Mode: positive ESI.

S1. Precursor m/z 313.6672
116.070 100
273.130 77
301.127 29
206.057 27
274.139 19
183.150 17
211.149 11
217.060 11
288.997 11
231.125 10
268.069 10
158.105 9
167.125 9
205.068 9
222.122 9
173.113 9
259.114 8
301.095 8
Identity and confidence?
No formula scored well. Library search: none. Eluted at 266 s.

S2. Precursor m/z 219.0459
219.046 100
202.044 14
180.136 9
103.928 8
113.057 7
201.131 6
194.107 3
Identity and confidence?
Tentative composition C12H11O2S+. A better scan would help confirm this. Eluted at 266 s.

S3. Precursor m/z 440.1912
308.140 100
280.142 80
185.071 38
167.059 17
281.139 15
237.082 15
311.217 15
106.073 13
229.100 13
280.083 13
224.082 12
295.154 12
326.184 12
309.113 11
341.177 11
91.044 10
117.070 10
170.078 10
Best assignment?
Likely formula C22H25N5O5 ([M+H]+, ion C22H26N5O5+). A better scan would help confirm this. Eluted at 267 s.
Possible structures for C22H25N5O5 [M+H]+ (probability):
0.13 CC(C)CC(NC(=O)c1cc2c(cn1)[nH]c1ccccc12)C(=O)NC(CC(N)=O)C(=O)O (in silico)
0.87 none of these
Fragment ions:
m/z 308.140 C18H18N3O2+
m/z 280.083 C14H10N5O2+
m/z 229.100 C18H13+
m/z 224.082 C13H10N3O+
m/z 185.071 C11H9N2O+
m/z 170.078 C3H12N3O5+
m/z 167.059 C11H7N2+
m/z 117.070 C9H9+

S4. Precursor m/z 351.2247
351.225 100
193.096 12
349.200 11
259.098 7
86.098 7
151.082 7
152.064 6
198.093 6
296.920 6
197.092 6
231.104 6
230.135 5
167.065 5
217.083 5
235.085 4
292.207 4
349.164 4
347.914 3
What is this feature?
Ion formula C17H32N2NaO4+; adduct and structure open. Another ion of the same compound would help confirm this. Eluted at 269 s.

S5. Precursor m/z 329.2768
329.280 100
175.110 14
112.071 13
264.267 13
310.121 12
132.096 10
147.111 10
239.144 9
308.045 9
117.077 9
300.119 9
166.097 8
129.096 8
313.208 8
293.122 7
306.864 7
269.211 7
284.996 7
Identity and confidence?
Tentative composition C18H37N2O3+. A better scan would help confirm this. Eluted at 270 s.

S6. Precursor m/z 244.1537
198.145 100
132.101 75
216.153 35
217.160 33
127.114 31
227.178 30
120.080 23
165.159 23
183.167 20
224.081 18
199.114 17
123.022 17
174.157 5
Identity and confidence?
Tentative composition C12H22NO4+. A better scan would help confirm this. Eluted at 270 s.

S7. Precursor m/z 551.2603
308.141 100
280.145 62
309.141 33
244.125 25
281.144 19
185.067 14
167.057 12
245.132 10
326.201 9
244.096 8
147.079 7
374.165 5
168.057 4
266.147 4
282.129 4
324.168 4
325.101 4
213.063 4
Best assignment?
Likely formula C28H34N6O6 ([M+H]+, ion C28H35N6O6+). Likely class: Carboxylic acids and derivatives. Eluted at 271 s.
Fragment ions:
m/z 282.129 C21H16N+
m/z 281.144 C9H21N4O6+
m/z 280.145 C17H18N3O+
m/z 245.132 C19H17+
m/z 244.125 C5H18N5O6+
m/z 244.096 C14H14NO3+
m/z 213.063 C7H9N4O4+
m/z 185.067 C6H9N4O3+
m/z 167.057 C6H7N4O2+

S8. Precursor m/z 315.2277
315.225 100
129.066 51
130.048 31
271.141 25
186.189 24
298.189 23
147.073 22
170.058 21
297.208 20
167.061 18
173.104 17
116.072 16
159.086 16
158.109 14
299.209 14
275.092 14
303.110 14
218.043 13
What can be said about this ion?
Ion formula C16H31N2O4+; adduct and structure open. A better scan would help confirm this. Eluted at 272 s.

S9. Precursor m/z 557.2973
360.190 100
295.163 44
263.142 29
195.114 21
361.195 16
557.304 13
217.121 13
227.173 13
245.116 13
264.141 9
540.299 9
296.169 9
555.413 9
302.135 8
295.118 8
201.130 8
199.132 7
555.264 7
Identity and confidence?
Likely formula C29H40N4O7 ([M+H]+, ion C29H41N4O7+). A better scan would help confirm this. Eluted at 272 s.
Fragment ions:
m/z 360.190 C19H26N3O4+
m/z 296.169 C12H26NO7+
m/z 245.116 C15H17O3+
m/z 227.173 C12H23N2O2+
m/z 217.121 C14H17O2+
m/z 199.132 C11H19O3+

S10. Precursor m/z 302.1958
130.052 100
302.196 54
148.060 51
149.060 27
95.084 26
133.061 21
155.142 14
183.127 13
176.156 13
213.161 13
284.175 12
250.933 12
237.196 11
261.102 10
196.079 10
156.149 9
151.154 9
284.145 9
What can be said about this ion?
Tentatively Glu-C10:0, CCCCCCCCCC(=O)NC(CCC(=O)O)C(=O)O or a related isomer (C15H27NO5, [M+H]+). Likely class: Carboxylic acids and derivatives. Eluted at 273 s.
Possible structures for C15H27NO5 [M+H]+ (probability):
0.16 Glu-C10:0, CCCCCCCCCC(=O)NC(CCC(=O)O)C(=O)O
0.84 none of these
Fragment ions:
m/z 302.196 C15H28NO5+ precursor
m/z 155.142 C10H19O+
m/z 149.060 C9H9O2+
m/z 148.060 C5H10NO4+
m/z 130.052 C5H8NO3+
m/z 95.084 C7H11+

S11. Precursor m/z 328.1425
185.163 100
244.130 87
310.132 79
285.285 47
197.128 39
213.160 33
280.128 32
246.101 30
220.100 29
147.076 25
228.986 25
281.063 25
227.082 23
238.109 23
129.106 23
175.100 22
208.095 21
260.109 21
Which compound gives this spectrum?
Losses from the precursor: H2O to 310.132. No formula scored well. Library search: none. Eluted at 275 s.

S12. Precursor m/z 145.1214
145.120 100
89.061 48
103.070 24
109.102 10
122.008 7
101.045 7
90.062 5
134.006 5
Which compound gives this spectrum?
Likely formula C8H16O2 ([M+H]+, ion C8H17O2+). A better scan would help confirm this. Eluted at 277 s.
Possible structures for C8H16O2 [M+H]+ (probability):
0.31 Isobutyl butyrate, CCCC(=O)OCC(C)C
0.14 Methyl heptanoate, CCCCCCC(=O)OC
0.09 octanoate, CCCCCCCC(=O)O
0.07 Isobutyl isobutyrate, CC(C)COC(=O)C(C)C
0.39 none of these
Fragment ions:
m/z 145.120 C8H17O2+ precursor
m/z 109.102 C8H13+ loss of 2 H2O

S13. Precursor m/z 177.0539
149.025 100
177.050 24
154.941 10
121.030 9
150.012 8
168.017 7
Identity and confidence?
Ion formula C10H9O3+; adduct and structure open. A better scan would help confirm this. Much of the strong signal is not assigned to this ion. Eluted at 281 s.

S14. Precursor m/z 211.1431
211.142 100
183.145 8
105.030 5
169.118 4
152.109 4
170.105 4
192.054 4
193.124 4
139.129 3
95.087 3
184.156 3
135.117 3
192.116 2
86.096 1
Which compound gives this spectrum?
Ion formula C11H19N2O2+; adduct and structure open. A better scan would help confirm this. Eluted at 281 s.

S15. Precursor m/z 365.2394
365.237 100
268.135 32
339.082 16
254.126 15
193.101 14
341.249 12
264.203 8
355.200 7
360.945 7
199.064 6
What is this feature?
Tentative composition C18H34N2NaO4+. Another ion of the same compound would help confirm this. Eluted at 283 s.

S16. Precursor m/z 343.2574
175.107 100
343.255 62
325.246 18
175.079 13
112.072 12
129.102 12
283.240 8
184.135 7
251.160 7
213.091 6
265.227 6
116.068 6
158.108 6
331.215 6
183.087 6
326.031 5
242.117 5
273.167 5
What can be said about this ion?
Tentative composition C18H35N2O4+. A better scan would help confirm this. Eluted at 284 s.
Fragment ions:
m/z 343.255 C18H35N2O4+ precursor
m/z 325.246 C18H33N2O3+ loss of H2O
m/z 283.240 C16H31N2O2+ loss of C2H4O2
m/z 265.227 C16H29N2O+ loss of C2H6O3
m/z 184.135 C10H18NO2+
m/z 175.107 C7H15N2O3+
m/z 129.102 C6H13N2O+

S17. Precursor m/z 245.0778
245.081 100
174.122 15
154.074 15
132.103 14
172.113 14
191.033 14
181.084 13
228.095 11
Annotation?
Tentative composition C12H14NaO4+. Another ion of the same compound would help confirm this. Eluted at 284 s.

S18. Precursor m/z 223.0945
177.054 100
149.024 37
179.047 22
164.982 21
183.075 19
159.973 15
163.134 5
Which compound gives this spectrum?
[M+H]+ of C12H14O4; best candidate, uncertain: Diethyl phthalate, CCOC(=O)c1ccccc1C(=O)OCC. Eluted at 285 s.
Possible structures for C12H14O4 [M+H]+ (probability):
0.53 Diethyl phthalate, CCOC(=O)c1ccccc1C(=O)OCC
0.47 none of these
Fragment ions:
m/z 177.054 C10H9O3+ loss of C2H6O
m/z 149.024 C8H5O3+ loss of C4H10O

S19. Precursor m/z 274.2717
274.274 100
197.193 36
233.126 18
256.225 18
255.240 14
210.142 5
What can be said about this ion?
Tentative composition C16H36NO2+. A better scan would help confirm this. Eluted at 286 s.

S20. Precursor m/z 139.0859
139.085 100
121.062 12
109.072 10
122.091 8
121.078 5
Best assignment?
Ion formula C7H11N2O+; adduct and structure open. A better scan would help confirm this. Eluted at 287 s.

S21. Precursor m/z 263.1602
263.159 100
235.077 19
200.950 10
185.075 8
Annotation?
Tentative composition C14H24NaO3+. Another ion of the same compound would help confirm this. Eluted at 288 s.

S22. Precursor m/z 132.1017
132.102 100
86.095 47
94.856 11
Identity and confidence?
Tentatively Leucine, CC(C)CC(N)C(=O)O or a related isomer (C6H13NO2, [M+H]+). Likely class: Carboxylic acids and derivatives. A better scan would help confirm this. Eluted at 289 s.
Possible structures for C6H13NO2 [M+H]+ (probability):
0.54 Leucine, CC(C)CC(N)C(=O)O
0.06 Isoleucine, CCC(C)C(N)C(=O)O
0.40 none of these
Fragment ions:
m/z 132.102 C6H14NO2+ precursor
m/z 86.095 C5H12N+ loss of CH2O2

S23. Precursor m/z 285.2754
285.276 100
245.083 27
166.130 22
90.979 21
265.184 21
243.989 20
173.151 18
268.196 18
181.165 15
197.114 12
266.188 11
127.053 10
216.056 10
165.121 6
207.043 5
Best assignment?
Tentative composition C18H37O2+. A better scan would help confirm this. Much of the strong signal is not assigned to this ion. Eluted at 290 s.

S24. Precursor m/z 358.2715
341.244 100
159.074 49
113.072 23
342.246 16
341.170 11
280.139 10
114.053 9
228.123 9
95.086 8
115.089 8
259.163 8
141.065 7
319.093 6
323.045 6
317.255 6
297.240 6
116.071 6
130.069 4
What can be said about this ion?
Likely formula C18H35N3O4 ([M+H]+, ion C18H36N3O4+). Eluted at 295 s.
Fragment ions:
m/z 341.244 C18H33N2O4+ loss of NH3
m/z 259.163 C12H23N2O4+ loss of C6H13N
m/z 228.123 C11H18NO4+
m/z 141.065 C6H9N2O2+
m/z 116.071 C5H10NO2+
m/z 114.053 C5H8NO2+
m/z 113.072 C5H9N2O+
m/z 95.086 C7H11+

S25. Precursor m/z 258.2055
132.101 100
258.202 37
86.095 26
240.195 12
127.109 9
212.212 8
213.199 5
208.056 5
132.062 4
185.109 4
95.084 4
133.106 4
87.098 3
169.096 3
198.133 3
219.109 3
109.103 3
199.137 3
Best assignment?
Likely formula C14H27NO3 ([M+H]+, ion C14H28NO3+). Likely class: Carboxylic acids and derivatives. A better scan would help confirm this. Eluted at 299 s.
Fragment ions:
m/z 240.195 C14H26NO2+ loss of H2O
m/z 132.101 C6H14NO2+
m/z 86.095 C5H12N+

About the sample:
Organism or sample type: Staphylococcus epidermidis
Instrument: maXis
This injection: extract: methanol; material: bacterial culture supernatant extract; setting: healthy human skin isolate; medium: Tryptic Soy Broth
Project: Staphylococcus healthy skin isolates
